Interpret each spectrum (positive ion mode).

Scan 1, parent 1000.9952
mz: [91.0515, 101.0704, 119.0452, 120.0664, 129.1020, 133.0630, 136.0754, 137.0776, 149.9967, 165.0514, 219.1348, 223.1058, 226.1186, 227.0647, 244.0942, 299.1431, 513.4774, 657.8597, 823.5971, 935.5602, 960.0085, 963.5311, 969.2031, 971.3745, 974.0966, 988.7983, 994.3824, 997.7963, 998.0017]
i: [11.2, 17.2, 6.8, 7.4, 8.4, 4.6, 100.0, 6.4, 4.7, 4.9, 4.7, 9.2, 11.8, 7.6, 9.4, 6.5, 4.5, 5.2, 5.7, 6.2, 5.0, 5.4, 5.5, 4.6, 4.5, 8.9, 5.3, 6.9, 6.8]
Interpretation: Small ions: 136.0754 C8H10NO+, 129.1020 C6H13N2O+, 101.0704 C4H9N2O+. Formula: undetermined. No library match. It comes off at 123 s.

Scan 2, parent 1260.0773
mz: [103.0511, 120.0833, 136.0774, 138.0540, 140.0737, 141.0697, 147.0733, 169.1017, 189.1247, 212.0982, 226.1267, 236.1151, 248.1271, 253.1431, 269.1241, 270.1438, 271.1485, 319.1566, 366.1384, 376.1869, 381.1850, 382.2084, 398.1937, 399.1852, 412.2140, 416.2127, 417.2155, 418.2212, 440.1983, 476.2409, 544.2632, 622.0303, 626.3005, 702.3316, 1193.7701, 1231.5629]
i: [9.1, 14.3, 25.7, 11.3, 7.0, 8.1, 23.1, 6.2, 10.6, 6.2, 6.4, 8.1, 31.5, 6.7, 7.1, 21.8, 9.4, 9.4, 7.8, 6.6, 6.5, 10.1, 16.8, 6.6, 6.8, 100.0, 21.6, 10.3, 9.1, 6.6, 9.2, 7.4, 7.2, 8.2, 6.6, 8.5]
annotation: [null, null, null, "C7H8NO2+", null, "C11H9+", null, "C13H13+", null, null, null, null, "C14H18NO3+", "C14H21O4+", null, null, null, null, null, null, "C27H25O2+", "C19H30N2O6+•", "C20H30O8+•", "C29H23N2+", null, "C31H28O+•", null, null, null, "C29H34NO5+", null, null, null, null, null, null]
Interpretation: A weak lead: HexCer 74:10;O2, C80H139NO8, [M+NH4]+. It comes off at 283 s.

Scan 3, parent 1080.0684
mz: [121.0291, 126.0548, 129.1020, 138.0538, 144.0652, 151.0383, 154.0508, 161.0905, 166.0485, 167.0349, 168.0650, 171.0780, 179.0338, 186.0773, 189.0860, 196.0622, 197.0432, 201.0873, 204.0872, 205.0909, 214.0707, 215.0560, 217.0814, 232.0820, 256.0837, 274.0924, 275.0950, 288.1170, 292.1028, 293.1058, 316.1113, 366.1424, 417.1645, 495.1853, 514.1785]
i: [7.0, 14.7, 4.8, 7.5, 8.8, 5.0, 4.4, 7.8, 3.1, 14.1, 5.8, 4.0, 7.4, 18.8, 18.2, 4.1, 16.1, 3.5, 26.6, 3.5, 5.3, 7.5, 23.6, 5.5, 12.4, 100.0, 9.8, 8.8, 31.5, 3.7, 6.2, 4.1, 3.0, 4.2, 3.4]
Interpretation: Small ions: 144.0652 C6H10NO3+, 126.0548 C6H8NO2+. Formula: undetermined. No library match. It comes off at 237 s.

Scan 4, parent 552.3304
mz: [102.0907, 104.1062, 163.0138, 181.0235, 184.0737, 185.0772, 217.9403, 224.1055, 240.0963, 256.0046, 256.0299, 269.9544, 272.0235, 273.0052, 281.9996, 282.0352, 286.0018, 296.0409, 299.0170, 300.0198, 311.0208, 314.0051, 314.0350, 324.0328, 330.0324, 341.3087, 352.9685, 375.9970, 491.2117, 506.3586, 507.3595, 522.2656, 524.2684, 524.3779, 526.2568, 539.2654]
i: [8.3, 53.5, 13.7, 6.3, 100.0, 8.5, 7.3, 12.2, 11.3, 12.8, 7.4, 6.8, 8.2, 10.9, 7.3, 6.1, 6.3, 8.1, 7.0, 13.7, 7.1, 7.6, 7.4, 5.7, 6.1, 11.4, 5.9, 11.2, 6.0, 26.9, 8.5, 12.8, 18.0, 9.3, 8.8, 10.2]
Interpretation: Small ions: 104.1062 C5H14NO+. Formula: undetermined. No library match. It comes off at 527 s.

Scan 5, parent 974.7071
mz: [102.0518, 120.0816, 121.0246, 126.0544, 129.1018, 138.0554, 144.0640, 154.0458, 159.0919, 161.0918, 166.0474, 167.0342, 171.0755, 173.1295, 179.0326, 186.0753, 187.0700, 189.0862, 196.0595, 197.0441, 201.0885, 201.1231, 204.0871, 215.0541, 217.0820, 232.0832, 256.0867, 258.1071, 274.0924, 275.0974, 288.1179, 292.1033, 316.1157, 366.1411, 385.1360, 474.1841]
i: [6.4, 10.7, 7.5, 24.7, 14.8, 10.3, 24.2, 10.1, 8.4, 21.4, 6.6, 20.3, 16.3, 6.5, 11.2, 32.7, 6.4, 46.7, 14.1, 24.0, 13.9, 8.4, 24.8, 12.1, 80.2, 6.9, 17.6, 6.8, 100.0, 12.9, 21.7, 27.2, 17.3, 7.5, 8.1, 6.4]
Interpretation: Small ions: 171.0755 C7H11N2O3+, 161.0918 C6H13N2O3+, 159.0919 C10H11N2+, 138.0554 C7H8NO2+. Formula: undetermined. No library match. It comes off at 239 s.

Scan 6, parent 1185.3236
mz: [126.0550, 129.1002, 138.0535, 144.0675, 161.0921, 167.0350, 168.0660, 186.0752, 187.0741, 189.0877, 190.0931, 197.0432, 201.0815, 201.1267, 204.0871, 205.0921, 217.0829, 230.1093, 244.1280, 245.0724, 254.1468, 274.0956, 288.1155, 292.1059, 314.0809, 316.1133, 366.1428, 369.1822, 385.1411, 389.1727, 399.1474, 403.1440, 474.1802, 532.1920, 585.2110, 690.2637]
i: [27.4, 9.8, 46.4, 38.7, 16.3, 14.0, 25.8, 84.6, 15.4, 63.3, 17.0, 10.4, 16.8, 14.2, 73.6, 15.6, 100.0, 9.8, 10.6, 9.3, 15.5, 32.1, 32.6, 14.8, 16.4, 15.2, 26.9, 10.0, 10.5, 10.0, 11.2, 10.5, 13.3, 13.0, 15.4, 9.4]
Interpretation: Small ions: 168.0660 C8H10NO3+, 161.0921 C6H13N2O3+, 126.0550 C6H8NO2+. Formula: undetermined. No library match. It comes off at 234 s.

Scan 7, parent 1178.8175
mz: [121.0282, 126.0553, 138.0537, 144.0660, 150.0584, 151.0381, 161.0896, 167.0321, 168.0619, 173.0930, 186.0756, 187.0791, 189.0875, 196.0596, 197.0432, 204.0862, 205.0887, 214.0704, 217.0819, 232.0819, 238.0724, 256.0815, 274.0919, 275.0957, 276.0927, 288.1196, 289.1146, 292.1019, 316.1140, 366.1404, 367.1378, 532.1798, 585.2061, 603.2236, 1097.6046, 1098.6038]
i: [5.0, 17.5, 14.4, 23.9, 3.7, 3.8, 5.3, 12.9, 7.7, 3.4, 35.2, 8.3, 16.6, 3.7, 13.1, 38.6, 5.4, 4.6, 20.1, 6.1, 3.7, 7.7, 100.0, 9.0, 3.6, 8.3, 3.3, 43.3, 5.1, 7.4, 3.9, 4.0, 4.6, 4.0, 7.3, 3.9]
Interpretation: Small ions: 144.0660 C6H10NO3+, 126.0553 C6H8NO2+. Formula: undetermined. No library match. It comes off at 233 s.

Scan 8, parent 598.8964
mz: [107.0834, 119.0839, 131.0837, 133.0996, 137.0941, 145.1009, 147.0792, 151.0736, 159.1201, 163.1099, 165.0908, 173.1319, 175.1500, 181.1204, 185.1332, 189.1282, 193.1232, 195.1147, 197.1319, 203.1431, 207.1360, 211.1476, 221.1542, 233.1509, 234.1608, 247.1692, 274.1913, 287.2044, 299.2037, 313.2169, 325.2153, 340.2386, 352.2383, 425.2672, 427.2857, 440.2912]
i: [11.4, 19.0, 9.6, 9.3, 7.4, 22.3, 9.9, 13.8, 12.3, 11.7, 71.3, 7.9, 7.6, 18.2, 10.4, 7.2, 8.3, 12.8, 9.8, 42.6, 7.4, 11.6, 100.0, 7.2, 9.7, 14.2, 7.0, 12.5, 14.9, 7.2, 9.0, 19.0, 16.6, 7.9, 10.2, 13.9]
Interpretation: Small ions: 173.1319 C13H17+, 145.1009 C11H13+. Formula: undetermined. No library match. It comes off at 798 s.

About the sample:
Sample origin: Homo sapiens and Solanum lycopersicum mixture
Instrument: maXis
Serum percent: 75
Extract: 70/30 methanol/water, SPE Oasis HLB
Material: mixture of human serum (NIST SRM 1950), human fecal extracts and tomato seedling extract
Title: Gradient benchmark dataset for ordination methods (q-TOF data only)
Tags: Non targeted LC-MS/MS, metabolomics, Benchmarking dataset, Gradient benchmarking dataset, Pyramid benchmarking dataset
